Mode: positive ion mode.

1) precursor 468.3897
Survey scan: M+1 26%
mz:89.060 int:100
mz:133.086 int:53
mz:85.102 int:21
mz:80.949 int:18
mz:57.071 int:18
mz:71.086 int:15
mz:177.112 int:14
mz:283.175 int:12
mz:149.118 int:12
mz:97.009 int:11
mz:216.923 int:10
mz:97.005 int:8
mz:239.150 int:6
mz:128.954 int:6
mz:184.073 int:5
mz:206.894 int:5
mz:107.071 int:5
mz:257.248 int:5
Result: Tentatively Hexaethylene glycol monododecyl ether, CCCCCCCCCCCCOCCOCCOCCOCCOCCOCCO or a related isomer (C24H50O7, [M+NH4]+). tR 111 s. Energy setting: 27.5.
Assigned peaks: m/z 57.071 C4H9+; m/z 71.086 C5H11+; m/z 85.102 C6H13+; m/z 107.071 C4H11O3+; m/z 149.118 C7H17O3+; m/z 239.150 C10H23O6+; m/z 257.248 C16H33O2+; m/z 283.175 C12H27O7+
Candidates for C24H50O7 [M+NH4]+, with the chance of each: Hexaethylene glycol monododecyl ether, CCCCCCCCCCCCOCCOCCOCCOCCOCCOCCO: 28%; CCCCCCCCCCC(C)OCCOCCOCCOCCOCCOCCO (in silico): 3%; other: 69%

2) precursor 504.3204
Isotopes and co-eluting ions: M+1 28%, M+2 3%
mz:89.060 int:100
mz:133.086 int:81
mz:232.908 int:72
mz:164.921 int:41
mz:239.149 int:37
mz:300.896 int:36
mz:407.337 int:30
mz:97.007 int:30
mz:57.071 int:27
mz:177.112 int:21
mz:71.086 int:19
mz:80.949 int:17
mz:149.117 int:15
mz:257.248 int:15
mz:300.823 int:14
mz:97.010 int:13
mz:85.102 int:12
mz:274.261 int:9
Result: Tentatively C12-alkyl-5-ethoxy-sulfate, CCCCCCCCCCCCOCCOCCOCCOCCOCCOS(=O)(=O)O or a related isomer (C22H46O9S, [M+NH4]+). tR 112 s. Energy setting: 27.5.
Assigned peaks: m/z 57.071 C4H9+; m/z 71.086 C5H11+; m/z 85.102 C6H13+; m/z 89.060 C4H9O2+; m/z 133.086 C6H13O3+; m/z 149.117 C7H17O3+; m/z 177.112 C8H17O4+; m/z 239.149 C10H23O6+; m/z 257.248 C16H33O2+; m/z 407.337 C22H47O6+ (H3NO3S lost)
Candidates for C22H46O9S [M+NH4]+, with the chance of each: C12-alkyl-5-ethoxy-sulfate, CCCCCCCCCCCCOCCOCCOCCOCCOCCOS(=O)(=O)O: 52%; other: 48%

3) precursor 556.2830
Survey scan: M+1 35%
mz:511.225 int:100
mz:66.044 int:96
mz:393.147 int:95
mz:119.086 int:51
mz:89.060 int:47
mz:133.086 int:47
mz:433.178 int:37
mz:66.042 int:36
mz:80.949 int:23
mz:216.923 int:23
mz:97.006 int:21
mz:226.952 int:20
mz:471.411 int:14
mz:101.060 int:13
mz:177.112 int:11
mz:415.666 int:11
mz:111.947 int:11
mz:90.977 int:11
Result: Mass differences fit C2H7N to 511.225. Small ions: 133.086 C6H13O3+, 119.086 C9H11+, 101.060 C5H9O2+, 89.060 C4H9O2+. tR 99 s. Energy setting: 27.5.

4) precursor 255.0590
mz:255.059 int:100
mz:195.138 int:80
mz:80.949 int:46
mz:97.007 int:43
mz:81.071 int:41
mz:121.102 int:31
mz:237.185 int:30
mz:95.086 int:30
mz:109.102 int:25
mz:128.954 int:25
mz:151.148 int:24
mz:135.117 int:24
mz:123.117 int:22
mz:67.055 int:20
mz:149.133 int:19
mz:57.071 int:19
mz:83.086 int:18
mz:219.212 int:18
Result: Unknown. The spectrum may be mixed. tR 107 s. Energy setting: 27.5.

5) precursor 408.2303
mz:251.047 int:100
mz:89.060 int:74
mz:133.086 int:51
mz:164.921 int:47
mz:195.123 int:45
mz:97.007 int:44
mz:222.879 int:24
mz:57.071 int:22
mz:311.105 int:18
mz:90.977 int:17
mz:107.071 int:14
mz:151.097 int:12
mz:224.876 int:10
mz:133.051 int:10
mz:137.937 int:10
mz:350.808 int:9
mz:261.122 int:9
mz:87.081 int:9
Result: Small ions: 151.097 C6H15O4+, 133.086 C6H13O3+, 133.051 C6H5N4+, 107.071 C4H11O3+, 89.060 C4H9O2+. The spectrum may be mixed. tR 110 s. Energy setting: 27.5.

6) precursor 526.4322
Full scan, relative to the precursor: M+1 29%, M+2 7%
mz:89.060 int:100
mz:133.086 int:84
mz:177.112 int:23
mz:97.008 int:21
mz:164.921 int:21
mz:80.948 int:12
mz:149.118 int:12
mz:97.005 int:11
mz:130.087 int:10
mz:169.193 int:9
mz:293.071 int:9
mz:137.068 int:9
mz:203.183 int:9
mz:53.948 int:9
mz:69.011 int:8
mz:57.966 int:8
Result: Likely formula C27H56O8 ([M+NH4]+, ion C27H60NO8+). Likely class: Organooxygen compounds. tR 108 s. Energy setting: 27.5.
Assigned peaks: m/z 149.118 C7H17O3+
Candidates for C27H56O8 [M+NH4]+, with the chance of each: CCCCCCCCCCCCCOCCOCCOCCOCCOCCOCCOCCO: 44%; CC(C)CCCCCCCCCCOCCOCCOCCOCCOCCOCCOCCO: 8%; other: 48%

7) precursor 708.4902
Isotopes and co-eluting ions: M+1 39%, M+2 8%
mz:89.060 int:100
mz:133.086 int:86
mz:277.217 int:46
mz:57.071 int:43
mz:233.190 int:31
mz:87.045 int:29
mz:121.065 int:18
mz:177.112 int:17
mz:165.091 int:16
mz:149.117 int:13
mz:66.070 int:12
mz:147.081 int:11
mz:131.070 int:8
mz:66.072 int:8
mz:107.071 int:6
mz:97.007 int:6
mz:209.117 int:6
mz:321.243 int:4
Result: Likely Octoxynol-11, CC(C)(C)CC(C)(C)c1ccc(OCCOCCOCCOCCOCCOCCOCCOCCOCCOCCOCCO)cc1 (C36H66O12, [M+NH4]+). Likely class: Benzene and substituted derivatives. tR 100 s. Energy setting: 27.5.
Assigned peaks: m/z 57.071 C4H9+ (*C(C)(C)C); m/z 87.045 C4H7O2+; m/z 89.060 C4H9O2+ (*CCOCCO); m/z 107.071 C4H11O3+ (*OCCOCCO); m/z 121.065 C8H9O+; m/z 131.070 C6H11O3+; m/z 133.086 C6H13O3+ (*CCOCCOCCO); m/z 147.081 C10H11O+; m/z 149.117 C7H17O3+; m/z 165.091 C10H13O2+; m/z 177.112 C8H17O4+ (*CCOCCOCCOCCO); m/z 209.117 C12H17O3+; m/z 233.190 C16H25O+ (*CCOc1ccc(C(C)(C)CC(C)(C)C)cc1); m/z 277.217 C18H29O2+ (*CCOCCOc1ccc(C(C)(C)CC(C)(C)C)cc1)
Candidates for C36H66O12 [M+NH4]+, with the chance of each: Octoxynol-11, CC(C)(C)CC(C)(C)c1ccc(OCCOCCOCCOCCOCCOCCOCCOCCOCCOCCOCCO)cc1: 74%; CCCCCCCCc1ccc(OCCOCCOCCOCCOCCOCCOCCOCCOCCOCCOCCO)cc1: 3%; other: 23%

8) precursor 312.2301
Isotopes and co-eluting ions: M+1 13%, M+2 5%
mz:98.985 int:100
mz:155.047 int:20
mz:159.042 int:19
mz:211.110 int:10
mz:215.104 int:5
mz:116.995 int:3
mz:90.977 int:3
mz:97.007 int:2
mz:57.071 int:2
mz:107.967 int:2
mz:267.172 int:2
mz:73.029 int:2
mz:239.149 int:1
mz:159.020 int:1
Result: Likely formula C14H31O4P ([M+NH4]+, ion C14H35NO4P+). tR 109 s. Energy setting: 27.5.
Assigned peaks: m/z 98.985 H4O4P+; m/z 155.047 C4H12O4P+; m/z 211.110 C8H20O4P+
Candidates for C14H31O4P [M+NH4]+, with the chance of each: dibutyl hexyl phosphate, CCCCCCOP(=O)(OCCCC)OCCCC: 11%; butyl ethyl octyl phosphate, CCCCCCCCOP(=O)(OCC)OCCCC: 4%; other: 85%

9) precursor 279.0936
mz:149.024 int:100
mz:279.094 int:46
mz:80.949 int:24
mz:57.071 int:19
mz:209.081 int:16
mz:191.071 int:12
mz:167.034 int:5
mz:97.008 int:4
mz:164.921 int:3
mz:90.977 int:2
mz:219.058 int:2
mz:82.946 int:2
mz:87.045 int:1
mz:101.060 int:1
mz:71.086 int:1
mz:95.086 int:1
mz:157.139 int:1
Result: Tentative composition C18H16OP+. This spectrum alone may not be enough to confirm it. Much of the strong signal is not assigned to this ion. The spectrum may be mixed. tR 105 s. Energy setting: 27.5.

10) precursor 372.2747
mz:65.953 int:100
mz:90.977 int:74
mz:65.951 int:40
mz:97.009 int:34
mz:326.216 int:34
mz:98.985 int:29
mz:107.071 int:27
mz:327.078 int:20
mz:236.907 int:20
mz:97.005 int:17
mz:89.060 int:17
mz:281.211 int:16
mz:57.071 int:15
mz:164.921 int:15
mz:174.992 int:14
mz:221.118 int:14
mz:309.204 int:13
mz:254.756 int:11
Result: Small ions: 107.071 C4H11O3+, 89.060 C4H9O2+. The spectrum may be mixed. tR 104 s. Energy setting: 27.5.

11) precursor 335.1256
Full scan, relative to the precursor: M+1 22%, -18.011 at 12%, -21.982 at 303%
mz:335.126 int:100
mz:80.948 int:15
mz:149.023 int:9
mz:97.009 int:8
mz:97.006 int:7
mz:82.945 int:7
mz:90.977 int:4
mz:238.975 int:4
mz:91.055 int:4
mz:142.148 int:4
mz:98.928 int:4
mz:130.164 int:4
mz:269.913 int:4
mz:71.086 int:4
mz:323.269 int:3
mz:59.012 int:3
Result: Composition C19H20NaO4+; not identified further. This ion alone may not settle the call. tR 99 s. Energy setting: 27.5.

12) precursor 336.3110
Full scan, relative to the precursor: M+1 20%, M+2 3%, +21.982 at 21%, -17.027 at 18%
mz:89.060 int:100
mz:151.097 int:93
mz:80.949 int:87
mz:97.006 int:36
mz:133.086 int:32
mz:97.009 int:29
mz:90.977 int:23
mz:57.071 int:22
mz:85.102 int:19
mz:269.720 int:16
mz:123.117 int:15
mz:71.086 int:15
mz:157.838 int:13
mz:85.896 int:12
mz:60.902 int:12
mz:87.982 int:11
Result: Tentatively Triethylene Glycol Monododecyl Ether, CCCCCCCCCCCCOCCOCCOCCO or a related isomer (C18H38O4, [M+NH4]+). A better scan would help confirm this. tR 106 s. Energy setting: 27.5.
Assigned peaks: m/z 57.071 C4H9+; m/z 71.086 C5H11+; m/z 85.102 C6H13+; m/z 123.117 C9H15+; m/z 151.097 C6H15O4+
Candidates for C18H38O4 [M+NH4]+, with the chance of each: Triethylene Glycol Monododecyl Ether, CCCCCCCCCCCCOCCOCCOCCO: 65%; 2-[2-(2-dodecan-3-yloxyethoxy)ethoxy]ethanol, CCCCCCCCCC(CC)OCCOCCOCCO: 4%; 2-[2-(2-dodecan-2-yloxyethoxy)ethoxy]ethanol, CCCCCCCCCCC(C)OCCOCCOCCO: 4%; other: 27%

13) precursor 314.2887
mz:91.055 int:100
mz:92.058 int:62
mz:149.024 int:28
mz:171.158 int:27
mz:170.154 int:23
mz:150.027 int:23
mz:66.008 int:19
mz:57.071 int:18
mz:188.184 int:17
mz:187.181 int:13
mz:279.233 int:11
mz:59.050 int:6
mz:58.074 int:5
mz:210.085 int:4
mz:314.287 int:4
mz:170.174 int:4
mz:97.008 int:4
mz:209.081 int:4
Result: Likely formula C18H36N2O2 ([M+H]+, ion C18H37N2O2+). What was isolated is the M+1 isotope of that ion. The spectrum may be mixed. tR 101 s. Energy setting: 27.5.

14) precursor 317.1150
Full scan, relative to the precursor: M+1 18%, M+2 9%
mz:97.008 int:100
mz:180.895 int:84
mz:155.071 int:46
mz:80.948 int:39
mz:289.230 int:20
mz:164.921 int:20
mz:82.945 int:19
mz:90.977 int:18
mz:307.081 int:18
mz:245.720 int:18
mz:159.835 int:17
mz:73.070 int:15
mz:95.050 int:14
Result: Composition C16H22KO4+; not identified further. This ion alone may not settle the call. Much of the strong signal is not assigned to this ion. tR 112 s. Energy setting: 27.5.

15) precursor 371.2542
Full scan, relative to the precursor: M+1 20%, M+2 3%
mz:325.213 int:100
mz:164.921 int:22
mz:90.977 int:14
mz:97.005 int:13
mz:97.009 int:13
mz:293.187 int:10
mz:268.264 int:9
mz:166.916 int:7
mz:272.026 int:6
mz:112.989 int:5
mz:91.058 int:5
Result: Tentative composition C19H35N2O5+. This ion alone may not settle the call. tR 104 s. Energy setting: 27.5.
Assigned peaks: m/z 268.264 C17H34NO+; m/z 293.187 C16H25N2O3+ (C3H10O2 lost); m/z 325.213 C17H29N2O4+ (C2H6O lost)

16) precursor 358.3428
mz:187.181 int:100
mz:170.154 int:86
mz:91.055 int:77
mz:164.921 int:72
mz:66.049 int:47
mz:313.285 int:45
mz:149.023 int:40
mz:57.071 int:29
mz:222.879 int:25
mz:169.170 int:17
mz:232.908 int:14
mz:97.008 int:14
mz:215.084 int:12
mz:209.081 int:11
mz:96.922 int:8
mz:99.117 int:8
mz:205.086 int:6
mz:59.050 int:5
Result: Mass differences fit C2H7N to 313.285. Small ions: 170.154 C10H20NO+, 169.170 C10H21N2+, 99.117 C7H15+, 91.055 C7H7+. Ranked ion formulas (unconfirmed): C20H44N3O2+ (score 0.25, explains 42%). The spectrum may be mixed. tR 98 s. Energy setting: 27.5.

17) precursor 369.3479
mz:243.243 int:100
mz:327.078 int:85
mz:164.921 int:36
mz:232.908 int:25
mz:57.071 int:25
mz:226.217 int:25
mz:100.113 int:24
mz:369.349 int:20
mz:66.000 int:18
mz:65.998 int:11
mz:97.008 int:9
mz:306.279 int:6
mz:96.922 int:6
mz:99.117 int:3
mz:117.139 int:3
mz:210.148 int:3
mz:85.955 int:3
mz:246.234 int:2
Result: Tentative composition C22H45N2O2+. The spectrum may be mixed. tR 101 s. Energy setting: 27.5.
Assigned peaks: m/z 57.071 C4H9+; m/z 65.998 C3NO+; m/z 100.113 C6H14N+; m/z 226.217 C14H28NO+; m/z 243.243 C14H31N2O+; m/z 306.279 C20H36NO+ (C2H9NO lost); m/z 369.349 C22H45N2O2+ precursor
Candidates for C22H44N2O2 [M+H]+, with the chance of each: 2-ethyl-N-[6-(2-ethylhexanoylamino)hexyl]hexanamide, CCCCC(CC)C(=O)NCCCCCCNC(=O)C(CC)CCCC: 24%; CCCC(CCC)C(=O)NCCCCCCNC(=O)C(CCC)CCC (in silico): 5%; other: 71%

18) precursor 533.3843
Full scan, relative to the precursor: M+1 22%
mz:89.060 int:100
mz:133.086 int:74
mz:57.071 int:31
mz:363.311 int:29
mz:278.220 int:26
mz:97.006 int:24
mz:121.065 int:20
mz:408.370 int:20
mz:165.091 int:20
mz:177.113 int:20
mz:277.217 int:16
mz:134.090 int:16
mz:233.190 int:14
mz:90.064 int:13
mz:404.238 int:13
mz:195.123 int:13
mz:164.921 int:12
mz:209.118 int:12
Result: Tentative composition C32H53O6+. tR 109 s. Energy setting: 27.5.
Assigned peaks: m/z 57.071 C4H9+; m/z 121.065 C8H9O+; m/z 165.091 C10H13O2+; m/z 195.123 C8H19O5+; m/z 209.118 C12H17O3+; m/z 233.190 C16H25O+; m/z 277.217 C18H29O2+; m/z 363.311 C20H43O5+

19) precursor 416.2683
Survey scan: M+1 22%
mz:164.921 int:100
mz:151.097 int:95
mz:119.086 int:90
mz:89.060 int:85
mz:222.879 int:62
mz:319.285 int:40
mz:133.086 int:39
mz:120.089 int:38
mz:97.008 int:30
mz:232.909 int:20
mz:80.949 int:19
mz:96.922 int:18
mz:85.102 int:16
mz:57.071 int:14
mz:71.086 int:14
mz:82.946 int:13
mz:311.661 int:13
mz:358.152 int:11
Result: Composition C18H42NO7S+; not identified further. tR 110 s. Energy setting: 27.5.
Assigned peaks: m/z 57.071 C4H9+; m/z 71.086 C5H11+; m/z 85.102 C6H13+; m/z 89.060 C4H9O2+; m/z 119.086 C9H11+; m/z 133.086 C6H13O3+; m/z 151.097 C6H15O4+; m/z 319.285 C18H39O4+ (H3NO3S lost)

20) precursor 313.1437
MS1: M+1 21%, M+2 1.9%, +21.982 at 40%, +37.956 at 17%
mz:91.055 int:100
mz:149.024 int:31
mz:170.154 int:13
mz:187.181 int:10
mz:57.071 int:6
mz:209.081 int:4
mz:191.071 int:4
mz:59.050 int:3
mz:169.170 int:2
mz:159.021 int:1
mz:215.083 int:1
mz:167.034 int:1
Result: Likely Benzyl butyl phthalate, CCCCOC(=O)c1ccccc1C(=O)OCc1ccccc1 or a close isomer (C19H20O4, [M+H]+). Likely class: Benzene and substituted derivatives. tR 103 s. Energy setting: 27.5.
Assigned peaks: m/z 57.071 C4H9+; m/z 91.055 C7H7+; m/z 149.024 C8H5O3+
Candidates for C19H20O4 [M+H]+, with the chance of each: Benzyl butyl phthalate, CCCCOC(=O)c1ccccc1C(=O)OCc1ccccc1: 82%; other: 18%

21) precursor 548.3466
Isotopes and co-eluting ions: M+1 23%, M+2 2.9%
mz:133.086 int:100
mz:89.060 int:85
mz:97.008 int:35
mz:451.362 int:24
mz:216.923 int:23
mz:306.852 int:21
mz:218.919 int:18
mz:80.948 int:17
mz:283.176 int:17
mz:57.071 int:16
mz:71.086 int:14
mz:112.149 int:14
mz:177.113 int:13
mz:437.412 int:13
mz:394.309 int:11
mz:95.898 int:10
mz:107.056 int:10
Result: Small ions: 133.086 C6H13O3+, 89.060 C4H9O2+. tR 112 s. Energy setting: 27.5.

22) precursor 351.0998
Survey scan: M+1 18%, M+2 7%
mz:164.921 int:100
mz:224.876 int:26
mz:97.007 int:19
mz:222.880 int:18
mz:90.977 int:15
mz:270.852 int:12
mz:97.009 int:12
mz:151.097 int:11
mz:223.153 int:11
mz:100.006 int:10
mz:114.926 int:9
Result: Composition C19H20KO4+; not identified further. This ion alone may not settle the call. Much of the strong signal is not assigned to this ion. tR 101 s. Energy setting: 27.5.

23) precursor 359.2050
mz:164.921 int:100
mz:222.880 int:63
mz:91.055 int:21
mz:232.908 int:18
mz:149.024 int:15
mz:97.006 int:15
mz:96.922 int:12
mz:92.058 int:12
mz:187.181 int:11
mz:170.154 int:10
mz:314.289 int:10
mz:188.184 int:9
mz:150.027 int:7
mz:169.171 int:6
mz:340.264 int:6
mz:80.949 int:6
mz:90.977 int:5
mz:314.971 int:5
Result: Composition C21H28NO4+; not identified further. What was isolated is the M+1 isotope of that ion. The spectrum may be mixed. tR 99 s. Energy setting: 27.5.

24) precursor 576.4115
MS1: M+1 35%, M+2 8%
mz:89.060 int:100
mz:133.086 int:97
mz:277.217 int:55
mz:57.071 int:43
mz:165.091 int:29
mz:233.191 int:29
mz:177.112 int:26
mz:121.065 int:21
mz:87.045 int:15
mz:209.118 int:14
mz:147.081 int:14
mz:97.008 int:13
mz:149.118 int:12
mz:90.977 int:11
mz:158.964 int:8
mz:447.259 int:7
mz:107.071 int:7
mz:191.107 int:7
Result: [M+NH4]+ of C30H54O9; best candidate, uncertain: Anapoe-X-114, CC(C)(C)CC(C)(C)c1ccc(OCCOCCOCCOCCOCCOCCOCCOCCO)cc1. tR 106 s. Energy setting: 27.5.
Assigned peaks: m/z 57.071 C4H9+; m/z 87.045 C4H7O2+; m/z 89.060 C4H9O2+; m/z 107.071 C4H11O3+; m/z 121.065 C8H9O+; m/z 133.086 C6H13O3+; m/z 147.081 C10H11O+; m/z 149.118 C7H17O3+; m/z 165.091 C10H13O2+; m/z 177.112 C8H17O4+; m/z 191.107 C12H15O2+; m/z 209.118 C12H17O3+; m/z 233.191 C16H25O+; m/z 277.217 C18H29O2+; m/z 447.259 C22H39O9+
Candidates for C30H54O9 [M+NH4]+, with the chance of each: Anapoe-X-114, CC(C)(C)CC(C)(C)c1ccc(OCCOCCOCCOCCOCCOCCOCCOCCO)cc1: 51%; CCCCCCCCc1ccc(OCCOCCOCCOCCOCCOCCOCCOCCO)cc1: 11%; other: 38%

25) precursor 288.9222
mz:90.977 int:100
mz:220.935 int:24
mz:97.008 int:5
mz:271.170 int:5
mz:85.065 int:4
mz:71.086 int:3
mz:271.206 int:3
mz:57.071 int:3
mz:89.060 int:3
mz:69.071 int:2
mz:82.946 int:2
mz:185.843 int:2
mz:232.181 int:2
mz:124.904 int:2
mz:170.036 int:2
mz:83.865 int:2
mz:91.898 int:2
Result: Likely inorganic or metal-containing ion. A better scan would help confirm this. The spectrum may be mixed. tR 107 s. Energy setting: 27.5.

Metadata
Source: Homo sapiens
Instrument: Thermo Q Exactive Orbitrap
Material: Adipocyte spheroids
Strain: TERT-hWA
Extract: ACN phase
Time: day 0
Treatment: adipogenic differentiation cocktail
Method: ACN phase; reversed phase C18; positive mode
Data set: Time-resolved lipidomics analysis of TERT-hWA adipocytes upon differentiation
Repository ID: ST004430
